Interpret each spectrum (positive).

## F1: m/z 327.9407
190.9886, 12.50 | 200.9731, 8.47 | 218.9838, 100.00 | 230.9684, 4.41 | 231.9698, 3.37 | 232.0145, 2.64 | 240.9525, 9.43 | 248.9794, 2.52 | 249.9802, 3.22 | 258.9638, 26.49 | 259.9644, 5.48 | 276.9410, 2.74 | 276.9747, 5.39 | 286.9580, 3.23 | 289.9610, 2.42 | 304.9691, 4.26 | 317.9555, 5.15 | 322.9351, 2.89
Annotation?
Reads as inorganic or metal-containing ion. tR 32 s.

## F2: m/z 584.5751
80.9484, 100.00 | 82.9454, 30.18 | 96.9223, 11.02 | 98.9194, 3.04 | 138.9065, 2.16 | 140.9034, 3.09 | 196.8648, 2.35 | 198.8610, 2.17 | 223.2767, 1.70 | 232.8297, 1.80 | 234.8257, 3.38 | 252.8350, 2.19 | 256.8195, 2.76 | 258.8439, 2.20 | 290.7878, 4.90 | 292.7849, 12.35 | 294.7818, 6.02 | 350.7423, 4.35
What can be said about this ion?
Reads as inorganic or metal-containing ion. tR 45 s.

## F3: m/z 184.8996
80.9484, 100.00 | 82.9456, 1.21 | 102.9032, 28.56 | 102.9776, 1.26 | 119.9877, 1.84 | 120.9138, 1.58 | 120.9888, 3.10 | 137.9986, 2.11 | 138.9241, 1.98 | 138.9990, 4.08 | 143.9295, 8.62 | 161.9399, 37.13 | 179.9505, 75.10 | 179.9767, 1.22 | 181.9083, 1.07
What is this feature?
Reads as inorganic or metal-containing ion. tR 45 s.

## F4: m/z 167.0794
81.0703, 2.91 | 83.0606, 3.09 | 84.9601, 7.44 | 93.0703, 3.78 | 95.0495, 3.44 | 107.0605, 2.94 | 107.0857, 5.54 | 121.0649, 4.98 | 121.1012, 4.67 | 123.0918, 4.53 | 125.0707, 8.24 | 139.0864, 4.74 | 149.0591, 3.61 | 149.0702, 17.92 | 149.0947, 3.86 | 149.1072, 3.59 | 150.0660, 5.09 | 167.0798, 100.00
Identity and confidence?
Mass differences fit H2O to 149.0702. Low-mass fragments fit 83.0606 C4H7N2+. tR 50 s.

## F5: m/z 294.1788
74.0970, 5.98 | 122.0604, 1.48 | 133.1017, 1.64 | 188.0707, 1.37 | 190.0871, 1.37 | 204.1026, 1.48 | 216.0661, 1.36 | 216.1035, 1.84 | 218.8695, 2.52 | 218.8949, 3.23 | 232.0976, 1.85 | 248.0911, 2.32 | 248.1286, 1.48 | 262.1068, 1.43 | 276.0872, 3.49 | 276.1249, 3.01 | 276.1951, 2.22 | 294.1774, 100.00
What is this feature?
Low-mass fragments fit 74.0970 C4H12N+. tR 134 s.

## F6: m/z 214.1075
53.0394, 21.00 [C4H5+] | 57.0706, 15.72 [C4H9+] | 69.0706, 39.77 [C5H9+] | 86.0970, 48.83 [C5H12N+] | 95.0496, 42.09 [C6H7O+] | 100.0398, 68.02 [C4H6NO2+] | 100.0760, 13.20 [C5H10NO+] | 105.0452, 27.29 | 111.0443, 15.78 [C6H7O2+] | 114.0917, 69.34 [C6H12NO+] | 128.0706, 17.02 [C6H10NO2+ loss of C4H6O2] | 141.0006, 100.00 | 149.9406, 13.72 | 158.0272, 44.26 | 168.1022, 23.13 [C9H14NO2+ loss of CH2O2] | 168.1380, 22.44 | 186.1488, 19.14 | 196.1334, 32.50
Best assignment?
Ion formula C10H16NO4+; adduct and structure open. tR 136 s.

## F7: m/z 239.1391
69.0705, 49.88 [C5H9+] | 98.0969, 30.93 [C6H12N+] | 110.0603, 37.55 [C6H8NO+] | 114.0918, 17.53 [C6H12NO+] | 119.0861, 7.16 [C9H11+] | 126.0552, 29.69 [C6H8NO2+] | 151.0751, 11.24 [C9H11O2+ loss of C3H8N2O] | 161.0962, 7.35 [C11H13O+ loss of CH6N2O2] | 165.0909, 6.87 [C10H13O2+ loss of C2H6N2O] | 175.1120, 9.30 | 179.0701, 7.95 [C10H11O3+ loss of C2H8N2] | 180.1385, 35.84 [C11H18NO+ loss of CHNO2] | 180.1619, 6.96 | 193.0842, 10.67 | 194.1175, 15.44 [C11H16NO2+ loss of CH3NO] | 197.1649, 57.57 | 222.1126, 100.00 [C12H16NO3+ loss of NH3] | 239.1401, 22.99 [precursor]
Annotation?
Best ion formula, uncertain: C12H19N2O3+. tR 172 s.

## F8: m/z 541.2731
61.9295, 2.88 | 74.0969, 7.81 [C4H12N+] | 88.0206, 3.12 | 95.0490, 3.38 | 114.0914, 3.43 | 115.9209, 2.51 | 217.0853, 2.87 | 264.1083, 6.17 [C10H18NO7+] | 282.1179, 66.02 | 300.1295, 100.00 [C10H22NO9+] | 323.1450, 4.15 [C12H23N2O8+]
Annotation?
Ion C24H42N2NaO10+, likely [2M+Na]+ of C12H21NO5; structure open. This ion alone may not settle the call. tR 183 s.

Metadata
Source given for the study: environmental samples
Instrument: Q Exactive
Study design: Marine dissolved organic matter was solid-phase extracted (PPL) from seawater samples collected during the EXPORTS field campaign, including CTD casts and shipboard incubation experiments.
Method: LC-MS/MS positive mode, Q Exactive
Setting: shipboard incubation experiment
Material: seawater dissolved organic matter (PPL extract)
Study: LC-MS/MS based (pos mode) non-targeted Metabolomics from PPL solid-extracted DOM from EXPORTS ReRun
Tags: dom, EXPORTS, Marine Metabolomics
Accession: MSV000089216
